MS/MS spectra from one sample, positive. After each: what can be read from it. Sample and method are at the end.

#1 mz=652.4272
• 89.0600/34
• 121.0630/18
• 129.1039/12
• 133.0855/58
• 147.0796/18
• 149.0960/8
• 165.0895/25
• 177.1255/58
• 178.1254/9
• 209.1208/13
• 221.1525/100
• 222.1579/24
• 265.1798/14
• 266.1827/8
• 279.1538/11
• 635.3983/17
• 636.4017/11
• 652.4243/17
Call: Likely formula C32H58O12 ([M+NH4]+, ion C32H62NO12+). This scan alone may not settle the call. Confidence 0.73. RT 5.6 min.
Fragment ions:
- 89.0600 C4H9O2+
- 133.0855 C6H13O3+
- 147.0796 C10H11O+
- 149.0960 C10H13O+
- 221.1525 C14H21O2+
- 265.1798 C16H25O3+
- 635.3983 C32H59O12+ (NH3 lost)
- 652.4243 C32H62NO12+ (precursor)
Chance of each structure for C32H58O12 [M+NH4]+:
- CC(C)(C)c1ccc(OCCOCCOCCOCCOCCOCCOCCOCCOCCOCCOCCO)cc1 (in silico): 14%
- other: 86%

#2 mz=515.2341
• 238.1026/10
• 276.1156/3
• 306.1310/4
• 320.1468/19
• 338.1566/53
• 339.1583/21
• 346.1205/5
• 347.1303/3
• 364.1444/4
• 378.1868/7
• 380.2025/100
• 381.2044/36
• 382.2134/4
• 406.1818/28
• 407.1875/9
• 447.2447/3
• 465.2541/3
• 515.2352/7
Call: Likely formula C31H31FN2O4 ([M+H]+, ion C31H32FN2O4+). Confidence 0.84. RT 5.6 min.
Fragment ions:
- 238.1026 C16H13FN+
- 378.1868 C24H25FNO2+
- 380.2025 C24H27FNO2+
- 406.1818 C25H25FNO3+
- 515.2352 C31H32FN2O4+ (precursor)
Chance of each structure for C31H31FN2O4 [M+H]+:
- CC(C)c1c(C(=O)Nc2ccc(O)cc2)c(-c2ccccc2)c(-c2ccc(F)cc2)n1CCCCC(=O)O (in silico): 16%
- other: 84%

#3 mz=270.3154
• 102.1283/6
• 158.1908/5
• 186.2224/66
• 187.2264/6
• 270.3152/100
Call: Ion formula C18H40N+; adduct and structure open. This scan alone may not settle the call. RT 5.8 min.

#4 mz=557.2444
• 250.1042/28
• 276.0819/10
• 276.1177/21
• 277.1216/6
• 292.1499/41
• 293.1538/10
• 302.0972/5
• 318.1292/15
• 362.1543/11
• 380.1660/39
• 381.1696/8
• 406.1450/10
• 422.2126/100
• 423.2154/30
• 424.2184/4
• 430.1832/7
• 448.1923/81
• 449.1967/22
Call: Tentatively O-Hydroxyatorvastatin lactone, CC(C)c1c(C(=O)Nc2ccccc2O)c(-c2ccccc2)c(-c2ccc(F)cc2)n1CCC1CC(O)CC(=O)O1 or a related isomer (C33H33FN2O5, [M+H]+). Confidence 0.51. RT 5.9 min.
Fragment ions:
- 276.0819 C18H11FNO+
- 276.1177 C19H15FN+
- 292.1499 C20H19FN+
- 302.0972 C20H13FNO+
- 318.1292 C21H17FNO+
- 380.1660 C23H23FNO3+
- 406.1450 C24H21FNO4+
- 422.2126 C26H29FNO3+
- 448.1923 C27H27FNO4+
Chance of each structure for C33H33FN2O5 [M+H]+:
- O-Hydroxyatorvastatin lactone, CC(C)c1c(C(=O)Nc2ccccc2O)c(-c2ccccc2)c(-c2ccc(F)cc2)n1CCC1CC(O)CC(=O)O1: 14%
- P-Hydroxyatorvastatin lactone, CC(C)c1c(C(=O)Nc2ccc(O)cc2)c(-c2ccccc2)c(-c2ccc(F)cc2)n1CCC1CC(O)CC(=O)O1: 9%
- other: 77%

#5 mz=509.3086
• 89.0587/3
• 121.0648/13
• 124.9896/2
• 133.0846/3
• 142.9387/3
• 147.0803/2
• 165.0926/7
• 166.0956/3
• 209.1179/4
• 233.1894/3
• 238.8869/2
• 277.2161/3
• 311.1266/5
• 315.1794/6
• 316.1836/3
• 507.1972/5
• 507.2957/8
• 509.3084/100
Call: Tentative composition C26H46NaO8+. Another ion of the same compound would help confirm this. RT 6.0 min.

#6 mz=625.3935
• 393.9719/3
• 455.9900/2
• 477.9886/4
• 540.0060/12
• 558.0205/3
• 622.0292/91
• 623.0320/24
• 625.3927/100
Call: Tentative composition C34H57O10+. The call may need more than this one scan. Some main peaks are unassigned, so the spectrum may be mixed. RT 6.1 min.

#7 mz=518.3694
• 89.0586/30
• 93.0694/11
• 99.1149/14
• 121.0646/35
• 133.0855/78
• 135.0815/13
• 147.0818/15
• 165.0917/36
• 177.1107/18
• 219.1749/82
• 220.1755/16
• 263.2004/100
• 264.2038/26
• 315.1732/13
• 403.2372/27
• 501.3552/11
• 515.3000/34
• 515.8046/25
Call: Tentative composition C27H52NO8+. This scan alone may not settle the call. Confidence 0.73. RT 6.4 min.
Fragment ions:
- 93.0694 C7H9+
- 121.0646 C8H9O+
- 219.1749 C15H23O+
- 263.2004 C17H27O2+

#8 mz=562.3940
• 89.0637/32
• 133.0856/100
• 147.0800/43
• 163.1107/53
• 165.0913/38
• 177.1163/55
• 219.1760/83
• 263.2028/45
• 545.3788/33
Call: Ion formula C29H56NO9+; adduct and structure open. This scan alone may not settle the call. RT 6.4 min.

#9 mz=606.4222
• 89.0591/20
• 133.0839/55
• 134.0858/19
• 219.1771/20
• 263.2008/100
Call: Tentative composition C31H60NO10+. Confidence 0.90. RT 6.4 min.
Fragment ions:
- 89.0591 C4H9O2+
- 263.2008 C17H27O2+

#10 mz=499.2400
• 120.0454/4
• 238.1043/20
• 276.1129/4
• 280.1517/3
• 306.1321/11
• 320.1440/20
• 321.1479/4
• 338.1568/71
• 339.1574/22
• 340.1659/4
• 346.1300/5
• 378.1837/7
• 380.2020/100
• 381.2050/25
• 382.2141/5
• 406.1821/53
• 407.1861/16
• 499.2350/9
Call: Likely CC(C)c1c(C(=O)Nc2ccccc2)c(-c2ccccc2)c(-c2ccc(F)cc2)n1CCCCC(=O)O (C31H31FN2O3, [M+H]+). Likely class: Pyrroles. Confidence 0.74. RT 6.4 min.
Fragment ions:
- 378.1837 C27H24NO+
- 380.2020 C24H27FNO2+
- 406.1821 C25H25FNO3+ (C6H7N lost)
- 499.2350 C31H32FN2O3+ (precursor)
Chance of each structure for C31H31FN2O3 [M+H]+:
- CC(C)c1c(C(=O)Nc2ccccc2)c(-c2ccccc2)c(-c2ccc(F)cc2)n1CCCCC(=O)O: 74%
- other: 26%

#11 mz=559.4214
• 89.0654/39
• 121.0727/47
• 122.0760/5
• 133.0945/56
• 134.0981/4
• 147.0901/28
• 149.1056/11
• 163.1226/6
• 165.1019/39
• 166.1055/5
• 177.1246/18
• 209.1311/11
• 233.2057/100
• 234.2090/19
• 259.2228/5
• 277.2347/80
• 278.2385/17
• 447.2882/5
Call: Low-mass fragments fit 165.1019 C9H13N2O+, 163.1226 C10H15N2+. RT 6.6 min.

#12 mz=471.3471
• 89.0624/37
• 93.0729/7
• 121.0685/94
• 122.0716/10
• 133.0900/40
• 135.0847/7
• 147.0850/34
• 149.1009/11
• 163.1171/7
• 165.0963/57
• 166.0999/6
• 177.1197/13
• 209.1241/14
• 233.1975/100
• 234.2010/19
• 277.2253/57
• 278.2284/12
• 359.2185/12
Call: Ion formula C30H47O4+; adduct and structure open. This scan alone may not settle the call. Some main peaks are unassigned, so the spectrum may be mixed. RT 6.6 min.

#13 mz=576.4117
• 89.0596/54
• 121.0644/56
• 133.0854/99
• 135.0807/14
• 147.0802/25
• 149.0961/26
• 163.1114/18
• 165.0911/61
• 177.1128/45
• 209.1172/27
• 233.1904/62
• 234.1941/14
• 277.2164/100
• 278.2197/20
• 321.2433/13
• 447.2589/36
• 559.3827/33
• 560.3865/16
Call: Tentatively Anapoe-X-114, CC(C)(C)CC(C)(C)c1ccc(OCCOCCOCCOCCOCCOCCOCCOCCO)cc1 (C30H54O9, [M+NH4]+). Confidence 0.58. RT 6.7 min.
Fragment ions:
- 89.0596 C4H9O2+
- 121.0644 C8H9O+
- 133.0854 C6H13O3+
- 135.0807 C9H11O+
- 147.0802 C10H11O+
- 149.0961 C10H13O+
- 163.1114 C11H15O+
- 165.0911 C10H13O2+
- 177.1128 C8H17O4+
- 209.1172 C12H17O3+
- 233.1904 C16H25O+
- 277.2164 C18H29O2+
- 447.2589 C22H39O9+
- 559.3827 C30H55O9+ (NH3 lost)
Chance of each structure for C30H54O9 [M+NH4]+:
- Anapoe-X-114, CC(C)(C)CC(C)(C)c1ccc(OCCOCCOCCOCCOCCOCCOCCOCCO)cc1: 58%
- other: 42%

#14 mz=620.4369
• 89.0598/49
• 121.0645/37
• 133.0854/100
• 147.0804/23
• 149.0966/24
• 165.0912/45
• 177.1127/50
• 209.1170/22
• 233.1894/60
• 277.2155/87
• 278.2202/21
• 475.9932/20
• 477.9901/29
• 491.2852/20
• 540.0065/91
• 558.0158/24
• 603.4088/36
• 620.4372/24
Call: Tentatively Igepal CA, CC(C)(C)CC(C)(C)c1ccc(OCCOCCOCCOCCOCCOCCOCCOCCOCCO)cc1 (C32H58O10, [M+NH4]+). Confidence 0.51. RT 6.7 min.
Fragment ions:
- 89.0598 C4H9O2+
- 121.0645 C8H9O+
- 133.0854 C6H13O3+
- 147.0804 C10H11O+
- 149.0966 C10H13O+
- 165.0912 C10H13O2+
- 177.1127 C8H17O4+
- 209.1170 C12H17O3+
- 233.1894 C16H25O+
- 277.2155 C18H29O2+
- 491.2852 C24H43O10+
- 603.4088 C32H59O10+ (NH3 lost)
- 620.4372 C32H62NO10+ (precursor)
Chance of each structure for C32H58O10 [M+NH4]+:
- Igepal CA, CC(C)(C)CC(C)(C)c1ccc(OCCOCCOCCOCCOCCOCCOCCOCCOCCO)cc1: 51%
- CCCCCCCCc1ccc(OCCOCCOCCOCCOCCOCCOCCOCCOCCO)cc1: 13%
- CC(C)CCCCCc1ccc(OCCOCCOCCOCCOCCOCCOCCOCCOCCO)cc1: 4%
- other: 32%

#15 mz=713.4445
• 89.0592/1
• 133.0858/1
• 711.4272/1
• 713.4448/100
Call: Likely formula C36H66O12 ([M+Na]+, ion C36H66NaO12+). Another ion of the same compound would help confirm this. Confidence 0.90. RT 6.8 min.
Fragment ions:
- 89.0592 C4H9O2+
- 133.0858 C6H13O3+
- 713.4448 C36H66NaO12+ (precursor)

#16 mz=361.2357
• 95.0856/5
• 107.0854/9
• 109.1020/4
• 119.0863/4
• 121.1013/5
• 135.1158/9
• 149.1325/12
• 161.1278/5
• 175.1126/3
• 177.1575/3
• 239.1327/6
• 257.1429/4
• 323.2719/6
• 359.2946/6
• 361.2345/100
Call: Tentative composition C20H34NaO4+. This scan alone may not settle the call. Confidence 0.74. RT 6.8 min.
Fragment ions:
- 95.0856 C7H11+
- 107.0854 C8H11+
- 109.1020 C8H13+
- 119.0863 C9H11+
- 121.1013 C9H13+
- 135.1158 C10H15+
- 149.1325 C11H17+
- 361.2345 C20H34NaO4+ (precursor)

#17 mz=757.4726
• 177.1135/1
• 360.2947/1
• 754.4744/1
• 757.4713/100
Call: Tentative composition C38H70NaO13+. Another ion of the same compound would help confirm this. RT 6.8 min.

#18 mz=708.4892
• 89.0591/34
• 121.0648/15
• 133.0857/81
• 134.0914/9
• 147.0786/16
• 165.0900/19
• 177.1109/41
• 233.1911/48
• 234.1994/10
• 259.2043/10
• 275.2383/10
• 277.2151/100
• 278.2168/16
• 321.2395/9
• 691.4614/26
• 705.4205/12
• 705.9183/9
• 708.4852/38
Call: Likely formula C36H66O12 ([M+NH4]+, ion C36H70NO12+). Confidence 0.86. RT 6.8 min.
Fragment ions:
- 89.0591 C4H9O2+
- 121.0648 C8H9O+
- 133.0857 C6H13O3+
- 165.0900 C10H13O2+
- 177.1109 C8H17O4+
- 259.2043 C18H27O+
- 277.2151 C18H29O2+
- 691.4614 C36H67O12+ (NH3 lost)
- 708.4852 C36H70NO12+ (precursor)
Chance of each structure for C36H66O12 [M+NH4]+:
- Octoxynol-11, CC(C)(C)CC(C)(C)c1ccc(OCCOCCOCCOCCOCCOCCOCCOCCOCCOCCOCCO)cc1: 44%
- CCCCCCCCc1ccc(OCCOCCOCCOCCOCCOCCOCCOCCOCCOCCOCCO)cc1: 20%
- other: 36%

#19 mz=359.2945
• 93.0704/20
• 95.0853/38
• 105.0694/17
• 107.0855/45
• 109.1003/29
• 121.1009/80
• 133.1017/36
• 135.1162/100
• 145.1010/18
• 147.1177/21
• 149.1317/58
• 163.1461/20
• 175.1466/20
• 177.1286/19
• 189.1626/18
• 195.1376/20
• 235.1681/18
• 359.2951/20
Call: Tentatively Lithocholic acid, CC(CCC(=O)O)C1CCC2C3CCC4CC(O)CCC4(C)C3CCC12C (C24H40O3, [M+H-H2O]+). Confidence 0.59. RT 6.8 min.
Fragment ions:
- 93.0704 C7H9+
- 95.0853 C7H11+
- 105.0694 C8H9+
- 107.0855 C8H11+
- 109.1003 C8H13+
- 121.1009 C9H13+
- 133.1017 C10H13+
- 135.1162 C10H15+
- 145.1010 C11H13+
- 149.1317 C11H17+
- 189.1626 C14H21+
- 195.1376 C12H19O2+
- 235.1681 C15H23O2+
- 359.2951 C24H39O2+ (precursor)
Chance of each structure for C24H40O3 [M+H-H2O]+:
- Lithocholic acid, CC(CCC(=O)O)C1CCC2C3CCC4CC(O)CCC4(C)C3CCC12C: 59%
- CC(CCC(=O)O)C1CCC2C3CCC4CCCC(O)C4(C)C3CCC12C: 4%
- 7alpha-Hydroxy-5beta-cholan-24-oic Acid, CC(CCC(=O)O)C1CCC2C3C(O)CC4CCCCC4(C)C3CCC12C: 3%
- other: 34%

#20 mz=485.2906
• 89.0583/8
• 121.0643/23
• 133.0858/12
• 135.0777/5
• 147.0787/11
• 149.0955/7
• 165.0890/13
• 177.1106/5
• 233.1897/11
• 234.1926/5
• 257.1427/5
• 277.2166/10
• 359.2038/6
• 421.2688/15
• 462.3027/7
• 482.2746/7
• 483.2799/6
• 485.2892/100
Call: Low-mass fragments fit 149.0955 C10H13O+, 133.0858 C6H13O3+, 121.0643 C8H9O+. RT 6.8 min.

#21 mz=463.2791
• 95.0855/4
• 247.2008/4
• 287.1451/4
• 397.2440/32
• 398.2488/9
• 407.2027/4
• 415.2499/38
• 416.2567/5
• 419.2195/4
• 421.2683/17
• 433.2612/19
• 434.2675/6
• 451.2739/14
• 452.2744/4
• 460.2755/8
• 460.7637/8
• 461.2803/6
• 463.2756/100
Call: Losses from the precursor: C2H2O to 421.2683. Low-mass fragments fit 95.0855 C7H11+. RT 6.8 min.

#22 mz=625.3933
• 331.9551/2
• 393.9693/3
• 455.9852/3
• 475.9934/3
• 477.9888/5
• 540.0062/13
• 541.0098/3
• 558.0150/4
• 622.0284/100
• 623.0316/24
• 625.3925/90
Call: Ion formula C32H58NaO10+; adduct and structure open. Another ion of the same compound would help confirm this. Some main peaks are unassigned, so the spectrum may be mixed. RT 6.8 min.

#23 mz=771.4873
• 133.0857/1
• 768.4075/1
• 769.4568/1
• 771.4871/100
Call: Tentative composition C39H72NaO13+. Another ion of the same compound would help confirm this. RT 6.8 min.

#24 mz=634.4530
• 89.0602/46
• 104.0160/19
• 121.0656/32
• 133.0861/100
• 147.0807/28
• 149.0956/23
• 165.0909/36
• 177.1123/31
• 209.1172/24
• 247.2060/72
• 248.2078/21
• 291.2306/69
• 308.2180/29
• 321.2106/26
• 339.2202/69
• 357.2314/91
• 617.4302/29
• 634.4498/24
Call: Tentatively Nonoxynol-9, CCCCCCCCCc1ccc(OCCOCCOCCOCCOCCOCCOCCOCCOCCO)cc1 (C33H60O10, [M+NH4]+). Likely class: Phenol ethers. Confidence 0.51. RT 7.0 min.
Fragment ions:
- 89.0602 C4H9O2+
- 133.0861 C6H13O3+
- 147.0807 C10H11O+
- 149.0956 C10H13O+
- 165.0909 C10H13O2+
- 177.1123 C8H17O4+
- 209.1172 C12H17O3+
- 247.2060 C17H27O+
- 291.2306 C19H31O2+
- 634.4498 C33H64NO10+ (precursor)
Chance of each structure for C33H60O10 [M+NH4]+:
- Nonoxynol-9, CCCCCCCCCc1ccc(OCCOCCOCCOCCOCCOCCOCCOCCOCCO)cc1: 51%
- CCC(C)CCC(CC)c1ccc(OCCOCCOCCOCCOCCOCCOCCOCCOCCO)cc1: 7%
- CCC(C)CC(C)(CC)c1ccc(OCCOCCOCCOCCOCCOCCOCCOCCOCCO)cc1: 6%
- CCCCCCC(C)(C)c1ccc(OCCOCCOCCOCCOCCOCCOCCOCCOCCO)cc1: 5%
- other: 31%

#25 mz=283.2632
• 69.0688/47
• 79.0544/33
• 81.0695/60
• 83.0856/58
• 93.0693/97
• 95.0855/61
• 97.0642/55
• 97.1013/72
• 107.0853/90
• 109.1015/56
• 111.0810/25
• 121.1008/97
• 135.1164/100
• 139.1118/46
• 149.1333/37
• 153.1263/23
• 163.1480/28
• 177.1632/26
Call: Likely formula C18H34O2 ([M+H]+, ion C18H35O2+). Confidence 0.85. RT 7.0 min.
Fragment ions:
- 69.0688 C5H9+
- 79.0544 C6H7+
- 81.0695 C6H9+
- 83.0856 C6H11+
- 93.0693 C7H9+
- 95.0855 C7H11+
- 97.0642 C6H9O+
- 97.1013 C7H13+
- 107.0853 C8H11+
- 109.1015 C8H13+
- 111.0810 C7H11O+
- 121.1008 C9H13+
- 135.1164 C10H15+
- 139.1118 C9H15O+
- 153.1263 C10H17O+

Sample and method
Organism: Homo sapiens
Mass spectrometer: maXis
Preparation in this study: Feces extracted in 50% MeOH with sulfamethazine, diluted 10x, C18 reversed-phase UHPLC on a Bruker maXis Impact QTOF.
Method: C18 RP-UHPLC, Bruker maXis Impact
Clinical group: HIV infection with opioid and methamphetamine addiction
Material: feces
Treatment: no buffer
Extract: 50% methanol
Data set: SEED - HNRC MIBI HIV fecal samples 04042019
Keywords: CMI, SEED, HIV, fecal, Human
